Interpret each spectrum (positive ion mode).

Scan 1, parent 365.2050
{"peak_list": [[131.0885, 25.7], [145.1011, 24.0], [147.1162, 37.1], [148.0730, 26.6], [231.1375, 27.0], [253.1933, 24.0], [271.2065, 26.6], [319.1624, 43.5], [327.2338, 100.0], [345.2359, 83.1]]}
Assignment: Losses from the precursor: C2H6O to 319.1624. Small ions: 147.1162 C11H15+, 145.1011 C11H13+. tR 4.0 min.

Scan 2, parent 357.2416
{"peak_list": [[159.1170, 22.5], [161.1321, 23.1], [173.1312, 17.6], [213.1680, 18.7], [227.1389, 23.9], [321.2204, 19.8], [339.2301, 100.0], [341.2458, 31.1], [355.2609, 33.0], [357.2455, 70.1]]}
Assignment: Losses from the precursor: H2O to 339.2301, 2 H2O to 321.2204. Small ions: 173.1312 C13H17+, 161.1321 C12H17+, 159.1170 C12H15+. tR 4.3 min.

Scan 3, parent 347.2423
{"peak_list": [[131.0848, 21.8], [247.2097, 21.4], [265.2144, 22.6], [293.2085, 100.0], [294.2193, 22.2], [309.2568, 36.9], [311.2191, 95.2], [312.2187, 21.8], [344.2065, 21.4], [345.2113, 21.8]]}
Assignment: Likely formula C18H34O6 ([M+H]+, ion C18H35O6+). tR 4.4 min.

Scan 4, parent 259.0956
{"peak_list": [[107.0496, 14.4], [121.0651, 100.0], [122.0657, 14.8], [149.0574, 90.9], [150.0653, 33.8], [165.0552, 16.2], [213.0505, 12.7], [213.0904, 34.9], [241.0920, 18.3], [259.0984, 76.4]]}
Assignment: Losses from the precursor: CH2O2 to 213.0904. Small ions: 121.0651 C8H9O+, 107.0496 C7H7O+. tR 4.4 min.

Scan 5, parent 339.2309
{"peak_list": [[170.1081, 14.4, "C13H14+•"], [171.1149, 12.8, "C13H15+"], [195.1178, 12.2], [231.1351, 10.7], [239.1446, 11.1], [257.1524, 21.4, "C17H21O2+ (loss of C6H10)"], [271.1680, 13.7, "C18H23O2+ (loss of C5H8)"], [283.1690, 17.6, "C19H23O2+ (loss of C4H8)"], [321.2228, 40.1], [339.2307, 100.0, "C23H31O2+ precursor"]]}
Assignment: Ion formula probably C23H31O2+. tR 4.3 min.

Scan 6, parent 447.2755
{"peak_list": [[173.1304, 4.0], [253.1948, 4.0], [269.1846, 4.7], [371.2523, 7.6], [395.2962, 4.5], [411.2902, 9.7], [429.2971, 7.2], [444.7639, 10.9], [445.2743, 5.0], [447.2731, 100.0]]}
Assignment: No annotation. tR 4.3 min.

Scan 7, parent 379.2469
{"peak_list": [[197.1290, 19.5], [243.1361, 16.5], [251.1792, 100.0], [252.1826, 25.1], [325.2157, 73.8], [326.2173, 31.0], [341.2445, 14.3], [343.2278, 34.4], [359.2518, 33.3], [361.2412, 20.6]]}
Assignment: Likely formula C22H34O5 ([M+H]+, ion C22H35O5+). tR 4.1 min.

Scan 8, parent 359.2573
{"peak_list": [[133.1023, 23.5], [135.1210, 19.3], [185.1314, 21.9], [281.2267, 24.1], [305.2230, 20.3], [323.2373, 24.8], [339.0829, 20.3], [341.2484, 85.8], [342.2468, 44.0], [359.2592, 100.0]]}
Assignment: Ion formula C23H35O3+; adduct and structure open. Some main peaks are unassigned, so the spectrum may be mixed. tR 3.9 min.

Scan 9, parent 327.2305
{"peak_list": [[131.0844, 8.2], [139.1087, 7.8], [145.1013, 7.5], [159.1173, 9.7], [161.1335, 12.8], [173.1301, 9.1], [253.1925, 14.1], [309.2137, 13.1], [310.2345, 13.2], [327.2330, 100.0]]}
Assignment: Ion formula probably C22H31O2+. May be an in-source fragment. tR 4.1 min.

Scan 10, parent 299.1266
{"peak_list": [[105.0455, 13.6], [107.0492, 48.1, "C7H7O+"], [133.0652, 100.0, "C9H9O+"], [145.0657, 21.3], [149.0562, 13.4], [263.1046, 31.0, "C18H15O2+ (loss of 2 H2O)"], [264.1104, 16.9], [281.1162, 58.5, "C18H17O3+ (loss of H2O)"], [282.1200, 26.4], [299.1289, 25.8, "C18H19O4+ precursor"]]}
Assignment: [M+H]+ of C18H18O4; best candidate, uncertain: Enterolactone, O=C1OCC(Cc2cccc(O)c2)C1Cc1cccc(O)c1. Likely class: Furanoid lignans. tR 4.1 min.
Candidates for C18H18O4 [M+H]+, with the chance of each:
  Enterolactone, O=C1OCC(Cc2cccc(O)c2)C1Cc1cccc(O)c1 57%
  3,4-bis[(4-hydroxyphenyl)methyl]oxolan-2-one, O=C1OCC(Cc2ccc(O)cc2)C1Cc1ccc(O)cc1 5%
  O=C1OCC(Cc2ccccc2O)C1Cc1cccc(O)c1 (in silico) 4%
  not listed 34%

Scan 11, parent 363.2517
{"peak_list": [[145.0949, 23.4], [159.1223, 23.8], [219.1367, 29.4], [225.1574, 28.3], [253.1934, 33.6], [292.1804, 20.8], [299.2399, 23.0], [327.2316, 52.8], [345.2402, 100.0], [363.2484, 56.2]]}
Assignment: Likely formula C22H34O4 ([M+H]+, ion C22H35O4+). tR 4.0 min.

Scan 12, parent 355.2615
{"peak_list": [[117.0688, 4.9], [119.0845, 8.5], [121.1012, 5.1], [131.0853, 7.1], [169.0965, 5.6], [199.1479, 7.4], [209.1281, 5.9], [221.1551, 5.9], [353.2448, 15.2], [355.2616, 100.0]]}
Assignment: Ion formula C24H35O2+; adduct and structure open. A better scan would help confirm this. tR 4.4 min.

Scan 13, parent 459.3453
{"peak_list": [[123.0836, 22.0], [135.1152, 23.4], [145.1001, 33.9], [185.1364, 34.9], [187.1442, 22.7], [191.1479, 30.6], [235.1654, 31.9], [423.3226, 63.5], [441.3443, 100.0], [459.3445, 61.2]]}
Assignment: Ion formula probably C29H47O4+. Some main peaks are unassigned, so the spectrum may be mixed. tR 4.5 min.

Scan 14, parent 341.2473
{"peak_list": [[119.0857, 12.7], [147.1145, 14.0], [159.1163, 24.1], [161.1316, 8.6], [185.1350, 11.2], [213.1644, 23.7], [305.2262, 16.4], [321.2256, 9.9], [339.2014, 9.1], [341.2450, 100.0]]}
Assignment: Ion formula C23H33O2+; adduct and structure open. tR 4.0 min.

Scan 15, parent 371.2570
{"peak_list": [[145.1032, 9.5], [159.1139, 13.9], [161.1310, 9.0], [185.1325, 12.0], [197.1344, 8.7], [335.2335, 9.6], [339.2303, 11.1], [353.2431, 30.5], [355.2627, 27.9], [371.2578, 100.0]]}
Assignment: Ion formula C24H35O3+; adduct and structure open. May be an in-source fragment. tR 4.3 min.

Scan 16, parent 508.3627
{"peak_list": [[100.0745, 38.0, "C5H10NO+"], [355.2638, 43.4], [356.2696, 20.2], [373.2798, 34.7], [413.2650, 100.0, "C26H37O4+ (loss of C3H13NO2)"], [414.2671, 20.1], [431.2784, 21.0, "C26H39O5+ (loss of C3H11NO)"], [472.3463, 45.9], [490.3508, 31.7, "C29H48NO5+ (loss of H2O)"], [508.3629, 84.9, "C29H50NO6+ precursor"]]}
Assignment: Ion formula probably C29H50NO6+. tR 4.4 min.

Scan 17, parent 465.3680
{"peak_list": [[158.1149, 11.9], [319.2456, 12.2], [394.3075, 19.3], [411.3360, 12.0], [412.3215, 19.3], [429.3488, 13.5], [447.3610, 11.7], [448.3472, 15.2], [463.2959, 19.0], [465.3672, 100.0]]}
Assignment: Ion formula probably C27H49N2O4+. tR 4.1 min.

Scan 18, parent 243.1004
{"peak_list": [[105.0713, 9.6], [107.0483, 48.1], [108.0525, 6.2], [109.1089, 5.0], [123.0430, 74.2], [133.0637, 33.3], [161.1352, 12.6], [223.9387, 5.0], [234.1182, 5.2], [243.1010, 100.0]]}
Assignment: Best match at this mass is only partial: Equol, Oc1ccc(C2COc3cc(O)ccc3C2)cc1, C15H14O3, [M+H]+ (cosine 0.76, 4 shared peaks). Formula candidates: C15H15O3+, score 0.86; C10H16ClN4O+, score 0.08. If C15H15O3+: main product ions: 133.0637 C9H9O+, 123.0430 C7H7O2+, 107.0483 C7H7O+. tR 4.0 min.

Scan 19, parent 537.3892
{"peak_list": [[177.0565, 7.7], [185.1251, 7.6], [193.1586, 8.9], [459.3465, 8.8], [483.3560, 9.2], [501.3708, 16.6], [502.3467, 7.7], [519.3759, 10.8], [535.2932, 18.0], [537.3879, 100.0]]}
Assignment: Ion formula probably C30H53N2O6+. tR 4.0 min.

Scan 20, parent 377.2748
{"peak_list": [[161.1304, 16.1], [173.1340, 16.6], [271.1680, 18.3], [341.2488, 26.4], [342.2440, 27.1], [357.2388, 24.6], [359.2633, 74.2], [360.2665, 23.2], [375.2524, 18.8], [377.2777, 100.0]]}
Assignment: Losses from the precursor: H2O to 359.2633. tR 4.3 min.

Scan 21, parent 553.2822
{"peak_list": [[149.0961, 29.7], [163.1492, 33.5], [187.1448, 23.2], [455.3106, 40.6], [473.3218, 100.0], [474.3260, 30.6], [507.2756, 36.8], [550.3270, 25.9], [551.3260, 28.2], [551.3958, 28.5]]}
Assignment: Losses from the precursor: CH2O2 to 507.2756, SO3 to 473.3218. Small ions: 149.0961 C10H13O+. tR 4.2 min.

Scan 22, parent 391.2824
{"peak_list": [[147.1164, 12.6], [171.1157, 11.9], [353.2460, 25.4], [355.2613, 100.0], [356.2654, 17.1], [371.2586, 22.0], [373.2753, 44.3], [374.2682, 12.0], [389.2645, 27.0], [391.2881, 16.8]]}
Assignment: Ion formula C24H39O4+; adduct and structure open. tR 4.5 min.

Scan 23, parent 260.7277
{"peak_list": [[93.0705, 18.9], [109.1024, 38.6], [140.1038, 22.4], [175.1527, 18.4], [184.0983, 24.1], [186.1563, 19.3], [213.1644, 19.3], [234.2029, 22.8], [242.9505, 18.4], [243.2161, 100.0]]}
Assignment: Unassigned. tR 4.1 min.

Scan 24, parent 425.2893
{"peak_list": [[185.1317, 14.6, "C14H17+"], [253.1959, 21.0], [255.2084, 41.9], [353.2477, 47.0, "C24H33O2+ (loss of H8O4)"], [371.2567, 100.0, "C24H35O3+ (loss of 3 H2O)"], [372.2580, 30.4], [387.2540, 11.3], [389.2682, 80.1, "C24H37O4+ (loss of 2 H2O)"], [390.2788, 15.7], [407.2772, 20.6, "C24H39O5+ (loss of H2O)"]]}
Assignment: Likely formula C24H40O6 ([M+H]+, ion C24H41O6+). Likely class: Steroids and steroid derivatives. tR 4.3 min.

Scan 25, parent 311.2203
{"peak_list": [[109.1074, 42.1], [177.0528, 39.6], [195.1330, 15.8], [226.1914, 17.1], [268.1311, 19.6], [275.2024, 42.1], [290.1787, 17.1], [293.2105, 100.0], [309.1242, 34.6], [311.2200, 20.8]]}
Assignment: Likely formula C18H30O4 ([M+H]+, ion C18H31O4+). Some main peaks are unassigned, so the spectrum may be mixed. tR 4.3 min.

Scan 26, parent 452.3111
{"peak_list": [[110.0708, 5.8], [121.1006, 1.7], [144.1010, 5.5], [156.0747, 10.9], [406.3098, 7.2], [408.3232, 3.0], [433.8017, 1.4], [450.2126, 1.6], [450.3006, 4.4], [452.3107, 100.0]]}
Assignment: Ion formula probably C24H42N3O5+. The call may need more than this one scan. tR 4.0 min.

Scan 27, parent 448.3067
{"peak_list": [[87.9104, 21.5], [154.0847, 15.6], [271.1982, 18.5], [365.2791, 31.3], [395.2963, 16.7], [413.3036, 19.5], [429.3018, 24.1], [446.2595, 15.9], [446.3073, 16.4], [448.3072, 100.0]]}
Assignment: Ion formula probably C26H42NO5+. Some main peaks are unassigned, so the spectrum may be mixed. tR 4.5 min.

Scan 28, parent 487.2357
{"peak_list": [[237.1617, 2.9], [259.1687, 2.6], [335.2344, 2.9], [353.2471, 25.5, "C21H37O2S+"], [354.2507, 6.4], [355.2635, 2.9], [371.2576, 100.0, "C21H39O3S+"], [372.2608, 19.7], [373.2630, 4.2], [389.2698, 10.3]]}
Assignment: Likely formula C24H38O8S ([M+H]+, ion C24H39O8S+). Likely class: Steroids and steroid derivatives. tR 4.3 min.
Candidates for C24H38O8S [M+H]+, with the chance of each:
  CC(CCC(=O)O)C1CCC2C3C(OS(=O)(=O)O)CC4CC(=O)CCC4(C)C3CC(O)C12C 32%
  CC(CCC(=O)O)C1CCC2C3C(O)CC4CC(=O)CCC4(C)C3CC(OS(=O)(=O)O)C12C (in silico) 4%
  CC(CCC(=O)O)C1CCC2C3C(O)C=C4CC(OS(=O)(=O)O)CCC4(C)C3CC(O)C12C (in silico) 3%
  not listed 61%

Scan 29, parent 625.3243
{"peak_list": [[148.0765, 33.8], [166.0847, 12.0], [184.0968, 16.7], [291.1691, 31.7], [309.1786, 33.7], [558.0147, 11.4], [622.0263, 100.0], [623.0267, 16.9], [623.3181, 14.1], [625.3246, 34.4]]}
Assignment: Ion formula probably C33H45N4O8+. The call may need more than this one scan. tR 4.1 min.

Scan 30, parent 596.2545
{"peak_list": [[126.0227, 19.4], [227.1426, 26.0, "C16H19O+"], [319.2432, 20.2, "C21H35S+"], [462.2663, 100.0], [463.2682, 42.3], [478.2581, 21.4], [480.2789, 39.3], [498.2883, 30.2, "C26H44NO6S+ (loss of H2O4S)"], [593.3287, 28.0], [594.3470, 26.0]]}
Assignment: [M+H]+ of C26H45NO10S2; a weak lead is 3-Sulfocholyltaurine, CC(CCC(=O)NCCS(=O)(=O)O)C1CCC2C3C(O)CC4CC(OS(=O)(=O)O)CCC4(C)C3CC(O)C12C or something close to it. tR 4.1 min.
Candidates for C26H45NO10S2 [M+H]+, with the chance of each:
  3-Sulfocholyltaurine, CC(CCC(=O)NCCS(=O)(=O)O)C1CCC2C3C(O)CC4CC(OS(=O)(=O)O)CCC4(C)C3CC(O)C12C 19%
  CC(CCC(=O)NCCS(=O)(=O)O)C1CCC2C3C(OS(=O)(=O)O)CC4CC(O)CCC4(C)C3CC(O)C12C 8%
  not listed 73%

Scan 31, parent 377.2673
{"peak_list": [[131.0806, 12.4], [159.1179, 14.3], [175.1495, 16.7], [233.1551, 27.4], [341.2466, 86.3, "C23H33O2+ (loss of 2 H2O)"], [342.2513, 24.5], [359.2576, 100.0, "C23H35O3+ (loss of H2O)"], [360.2614, 32.3], [362.2039, 14.3], [375.1788, 13.1]]}
Assignment: Likely formula C23H36O4 ([M+H]+, ion C23H37O4+). tR 4.0 min.

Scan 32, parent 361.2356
{"peak_list": [[197.1311, 14.8, "C15H17+"], [251.1791, 100.0, "C19H23+"], [269.1910, 23.4], [279.2111, 26.6, "C21H27+ (loss of CH6O4)"], [297.2210, 17.2, "C21H29O+ (loss of CH2O2 + H2O)"], [299.2389, 21.7], [325.2161, 46.4, "C22H29O2+ (loss of 2 H2O)"], [327.2296, 17.4], [341.2455, 32.9], [343.2244, 33.0, "C22H31O3+ (loss of H2O)"]]}
Assignment: Likely formula C22H32O4 ([M+H]+, ion C22H33O4+). tR 4.1 min.

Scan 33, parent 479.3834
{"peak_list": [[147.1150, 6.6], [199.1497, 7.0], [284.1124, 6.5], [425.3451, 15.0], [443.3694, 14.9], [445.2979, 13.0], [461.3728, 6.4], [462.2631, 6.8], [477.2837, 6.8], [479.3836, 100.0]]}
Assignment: Likely Putrescine-CA, CC(CCC(=O)NCCCCN)C1CCC2C3C(O)CC4CC(O)CCC4(C)C3CC(O)C12C or a close isomer (C28H50N2O4, [M+H]+). tR 4.1 min.

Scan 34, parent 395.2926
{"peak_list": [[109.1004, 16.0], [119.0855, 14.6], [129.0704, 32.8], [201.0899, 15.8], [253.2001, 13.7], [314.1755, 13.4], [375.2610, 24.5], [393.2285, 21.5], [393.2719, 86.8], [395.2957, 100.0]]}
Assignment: Ion formula C27H39O2+; adduct and structure open. May be an in-source fragment. tR 4.2 min.

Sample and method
Source: Mus musculus
Instrument: Bruker impact HD (Q-TOF)
Preparation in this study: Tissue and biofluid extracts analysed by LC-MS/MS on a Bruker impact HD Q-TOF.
Material: feces
Treatment: saline (vehicle control)
Time: embryonic day 17.5
Title: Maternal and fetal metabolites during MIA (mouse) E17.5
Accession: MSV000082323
